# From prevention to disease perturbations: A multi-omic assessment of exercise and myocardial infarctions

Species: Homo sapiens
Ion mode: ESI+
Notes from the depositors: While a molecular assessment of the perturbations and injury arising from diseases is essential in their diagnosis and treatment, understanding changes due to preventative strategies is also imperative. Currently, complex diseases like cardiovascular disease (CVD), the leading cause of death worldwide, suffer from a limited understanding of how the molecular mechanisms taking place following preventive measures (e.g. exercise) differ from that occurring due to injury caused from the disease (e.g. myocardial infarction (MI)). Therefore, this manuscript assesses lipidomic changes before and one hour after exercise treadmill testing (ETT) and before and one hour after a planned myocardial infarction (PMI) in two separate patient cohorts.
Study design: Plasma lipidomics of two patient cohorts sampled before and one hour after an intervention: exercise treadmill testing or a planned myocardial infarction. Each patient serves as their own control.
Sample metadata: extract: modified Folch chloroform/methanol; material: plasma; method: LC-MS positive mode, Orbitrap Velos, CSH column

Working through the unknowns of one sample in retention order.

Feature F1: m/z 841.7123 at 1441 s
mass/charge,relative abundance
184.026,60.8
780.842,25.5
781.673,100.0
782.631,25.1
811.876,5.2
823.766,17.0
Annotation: Ion formula probably C49H98N2O6P+. This scan alone may not settle the call.

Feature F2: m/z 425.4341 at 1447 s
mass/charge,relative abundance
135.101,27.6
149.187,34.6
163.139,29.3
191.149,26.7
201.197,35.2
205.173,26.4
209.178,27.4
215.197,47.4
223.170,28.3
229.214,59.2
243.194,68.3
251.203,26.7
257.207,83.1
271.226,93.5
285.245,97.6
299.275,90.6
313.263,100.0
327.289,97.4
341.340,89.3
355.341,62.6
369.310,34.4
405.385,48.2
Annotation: Ion formula probably C28H57O2+. Some main peaks are unassigned, so the spectrum may be mixed.

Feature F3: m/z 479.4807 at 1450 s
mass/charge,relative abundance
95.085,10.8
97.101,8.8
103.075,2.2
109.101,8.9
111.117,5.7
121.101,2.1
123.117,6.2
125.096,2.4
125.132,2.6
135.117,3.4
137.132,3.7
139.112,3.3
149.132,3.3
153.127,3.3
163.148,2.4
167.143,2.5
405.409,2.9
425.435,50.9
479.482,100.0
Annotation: Ion formula probably C32H63O2+. Confidence 0.58.
Annotated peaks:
95.085: C7H11+
97.101: C7H13+
103.075: C5H11O2+
109.101: C8H13+
111.117: C8H15+
121.101: C9H13+
123.117: C9H15+
125.096: C8H13O+
125.132: C9H17+
135.117: C10H15+
137.132: C10H17+
139.112: C9H15O+
149.132: C11H17+
153.127: C10H17O+
163.148: C12H19+
167.143: C11H19O+
405.409: C28H53O+
425.435: C28H57O2+
479.482: precursor

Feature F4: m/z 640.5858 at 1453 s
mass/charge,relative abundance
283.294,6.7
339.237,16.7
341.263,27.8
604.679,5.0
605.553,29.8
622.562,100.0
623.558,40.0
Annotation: Ion formula probably C39H78NO5+.

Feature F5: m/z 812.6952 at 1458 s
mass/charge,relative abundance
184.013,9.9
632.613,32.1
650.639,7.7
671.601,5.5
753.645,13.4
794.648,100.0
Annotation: Ion formula probably C48H94NO8+. This scan alone may not settle the call. Some main peaks are unassigned, so the spectrum may be mixed.

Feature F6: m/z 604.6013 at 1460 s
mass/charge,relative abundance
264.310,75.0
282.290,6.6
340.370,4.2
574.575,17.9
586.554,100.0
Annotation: The ion is C40H78NO2+. This scan alone may not settle the call. Some main peaks are unassigned, so the spectrum may be mixed.

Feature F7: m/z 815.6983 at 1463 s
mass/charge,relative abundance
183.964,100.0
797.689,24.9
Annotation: Ion formula probably C47H96N2O6P+. Some main peaks are unassigned, so the spectrum may be mixed.

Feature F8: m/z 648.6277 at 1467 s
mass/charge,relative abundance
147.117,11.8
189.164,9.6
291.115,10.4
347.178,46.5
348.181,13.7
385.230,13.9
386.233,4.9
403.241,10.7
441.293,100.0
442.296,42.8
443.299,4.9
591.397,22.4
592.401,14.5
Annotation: The ion is C42H82NO3+. This scan alone may not settle the call.

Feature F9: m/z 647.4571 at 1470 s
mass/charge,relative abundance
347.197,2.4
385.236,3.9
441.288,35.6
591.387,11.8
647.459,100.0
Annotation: The ion is C42H64O3P+. This scan alone may not settle the call.

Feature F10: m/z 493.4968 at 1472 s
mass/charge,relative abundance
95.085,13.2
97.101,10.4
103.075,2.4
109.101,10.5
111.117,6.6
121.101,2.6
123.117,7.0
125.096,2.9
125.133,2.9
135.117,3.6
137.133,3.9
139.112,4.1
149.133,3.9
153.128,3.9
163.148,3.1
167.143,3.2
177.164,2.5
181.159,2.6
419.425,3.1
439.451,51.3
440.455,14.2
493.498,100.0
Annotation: Ion formula probably C33H65O2+. This scan alone may not settle the call. Confidence 0.72.
Annotated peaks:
95.085: C7H11+
97.101: C7H13+
103.075: C5H11O2+
109.101: C8H13+
111.117: C8H15+
121.101: C9H13+
123.117: C9H15+
125.096: C8H13O+
125.133: C9H17+
135.117: C10H15+
137.133: C10H17+
139.112: C9H15O+
149.133: C11H17+
153.128: C10H17O+
163.148: C12H19+
167.143: C11H19O+
177.164: C13H21+
181.159: C12H21O+
419.425: C29H55O+
439.451: C29H59O2+
493.498: precursor

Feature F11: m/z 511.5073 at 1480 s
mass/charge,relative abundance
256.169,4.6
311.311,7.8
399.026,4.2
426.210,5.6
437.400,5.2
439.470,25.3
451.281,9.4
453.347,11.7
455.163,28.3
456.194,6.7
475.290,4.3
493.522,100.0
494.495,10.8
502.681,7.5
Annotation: Ion formula probably C33H67O3+. This scan alone may not settle the call.

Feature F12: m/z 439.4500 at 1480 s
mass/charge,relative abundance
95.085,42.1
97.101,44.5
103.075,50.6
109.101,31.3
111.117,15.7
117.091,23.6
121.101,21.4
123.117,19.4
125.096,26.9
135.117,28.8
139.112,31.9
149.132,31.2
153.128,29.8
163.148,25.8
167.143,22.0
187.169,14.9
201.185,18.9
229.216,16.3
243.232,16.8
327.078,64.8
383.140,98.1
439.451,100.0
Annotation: Likely formula C29H58O2 ([M+H]+, ion C29H59O2+). Confidence 0.94.
Candidates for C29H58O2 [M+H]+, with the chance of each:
Methyl octacosanoate, CCCCCCCCCCCCCCCCCCCCCCCCCCCC(=O)OC (0.24)
ethyl heptacosanoate, CCCCCCCCCCCCCCCCCCCCCCCCCCC(=O)OCC (0.04)
pentyl tetracosanoate, CCCCCCCCCCCCCCCCCCCCCCCC(=O)OCCCCC (0.04)
other (0.68)
Annotated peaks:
95.085: C7H11+
97.101: C7H13+
103.075: C5H11O2+
109.101: C8H13+
111.117: C8H15+
117.091: C6H13O2+
121.101: C9H13+
123.117: C9H15+
125.096: C8H13O+
135.117: C10H15+
139.112: C9H15O+
149.132: C11H17+
153.128: C10H17O+
163.148: C12H19+
167.143: C11H19O+
187.169: C11H23O2+
201.185: C12H25O2+
229.216: C14H29O2+
243.232: C15H31O2+
439.451: precursor

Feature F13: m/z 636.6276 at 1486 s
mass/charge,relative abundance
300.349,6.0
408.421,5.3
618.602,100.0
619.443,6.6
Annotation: Ion formula probably C41H82NO3+. Some main peaks are unassigned, so the spectrum may be mixed.

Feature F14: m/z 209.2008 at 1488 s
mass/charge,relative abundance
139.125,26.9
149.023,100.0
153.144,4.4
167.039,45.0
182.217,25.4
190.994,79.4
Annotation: The ion is C13H25N2+. This scan alone may not settle the call. Some main peaks are unassigned, so the spectrum may be mixed.

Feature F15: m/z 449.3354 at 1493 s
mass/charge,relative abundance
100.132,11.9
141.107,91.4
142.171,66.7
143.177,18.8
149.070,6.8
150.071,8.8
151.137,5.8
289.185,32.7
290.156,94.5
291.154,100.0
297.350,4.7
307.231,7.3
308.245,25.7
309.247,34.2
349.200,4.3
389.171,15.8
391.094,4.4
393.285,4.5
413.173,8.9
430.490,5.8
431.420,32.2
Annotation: Ion formula probably C26H45N2O4+. This scan alone may not settle the call. Some main peaks are unassigned, so the spectrum may be mixed.

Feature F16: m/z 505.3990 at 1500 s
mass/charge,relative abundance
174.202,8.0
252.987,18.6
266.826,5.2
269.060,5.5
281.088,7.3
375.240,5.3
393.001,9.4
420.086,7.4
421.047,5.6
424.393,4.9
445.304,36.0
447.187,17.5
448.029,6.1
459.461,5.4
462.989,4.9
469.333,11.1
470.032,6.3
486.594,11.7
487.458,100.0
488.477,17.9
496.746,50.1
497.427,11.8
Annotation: Ion formula probably C30H53N2O4+. This scan alone may not settle the call.

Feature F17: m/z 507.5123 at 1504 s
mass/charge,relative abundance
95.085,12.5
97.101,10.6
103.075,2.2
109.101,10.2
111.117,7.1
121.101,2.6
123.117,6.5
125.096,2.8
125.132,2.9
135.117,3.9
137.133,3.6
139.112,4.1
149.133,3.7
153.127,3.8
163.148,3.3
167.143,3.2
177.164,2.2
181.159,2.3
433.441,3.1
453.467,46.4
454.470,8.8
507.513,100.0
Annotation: Ion formula probably C34H67O2+. Confidence 0.52.
Annotated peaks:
95.085: C7H11+
97.101: C7H13+
103.075: C5H11O2+
109.101: C8H13+
111.117: C8H15+
121.101: C9H13+
123.117: C9H15+
125.096: C8H13O+
125.132: C9H17+
135.117: C10H15+
137.133: C10H17+
139.112: C9H15O+
149.133: C11H17+
153.127: C10H17O+
163.148: C12H19+
167.143: C11H19O+
177.164: C13H21+
181.159: C12H21O+
433.441: C30H57O+
453.467: C30H61O2+
507.513: precursor

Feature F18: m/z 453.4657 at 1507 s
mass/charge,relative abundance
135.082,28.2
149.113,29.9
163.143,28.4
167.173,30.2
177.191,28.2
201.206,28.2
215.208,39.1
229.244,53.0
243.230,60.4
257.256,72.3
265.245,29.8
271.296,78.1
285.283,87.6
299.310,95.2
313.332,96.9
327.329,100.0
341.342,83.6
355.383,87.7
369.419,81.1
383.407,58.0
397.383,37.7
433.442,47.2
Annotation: Ion formula probably C30H61O2+. Some main peaks are unassigned, so the spectrum may be mixed.

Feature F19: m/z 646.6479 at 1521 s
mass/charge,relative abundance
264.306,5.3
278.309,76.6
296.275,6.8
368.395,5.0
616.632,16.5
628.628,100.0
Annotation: The ion is C43H84NO2+. This scan alone may not settle the call.

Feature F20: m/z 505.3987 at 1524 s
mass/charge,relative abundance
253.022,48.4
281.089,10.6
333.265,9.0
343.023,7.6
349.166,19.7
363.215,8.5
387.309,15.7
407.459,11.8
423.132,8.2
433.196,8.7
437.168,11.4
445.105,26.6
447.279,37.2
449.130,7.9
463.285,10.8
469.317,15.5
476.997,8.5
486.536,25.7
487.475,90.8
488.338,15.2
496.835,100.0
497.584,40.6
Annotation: Ion formula probably C30H53N2O4+. This scan alone may not settle the call.

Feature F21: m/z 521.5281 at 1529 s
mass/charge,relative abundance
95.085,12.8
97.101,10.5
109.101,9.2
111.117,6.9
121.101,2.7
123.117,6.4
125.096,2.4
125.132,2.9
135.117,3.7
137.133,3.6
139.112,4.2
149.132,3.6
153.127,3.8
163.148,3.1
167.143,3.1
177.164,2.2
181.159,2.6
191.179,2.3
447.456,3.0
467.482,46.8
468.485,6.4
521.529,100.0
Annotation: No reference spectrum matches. Tentative formulas, best first: C35H69O2+ (95% of fragment height). Assuming C35H69O2+: fragments: 467.482 C31H63O2+, 447.456 C31H59O+, 191.179 C14H23+, 181.159 C12H21O+, 177.164 C13H21+, 167.143 C11H19O+, 163.148 C12H19+, 153.127 C10H17O+, 149.132 C11H17+, 139.112 C9H15O+, 137.133 C10H17+, 135.117 C10H15+, 125.132 C9H17+, 125.096 C8H13O+, 123.117 C9H15+, 121.101 C9H13+, 111.117 C8H15+, 109.101 C8H13+, 97.101 C7H13+, 95.085 C7H11+.

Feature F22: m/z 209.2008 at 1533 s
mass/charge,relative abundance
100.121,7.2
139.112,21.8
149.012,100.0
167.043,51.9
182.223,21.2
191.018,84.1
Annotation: The ion is C13H25N2+. This scan alone may not settle the call. Some main peaks are unassigned, so the spectrum may be mixed.
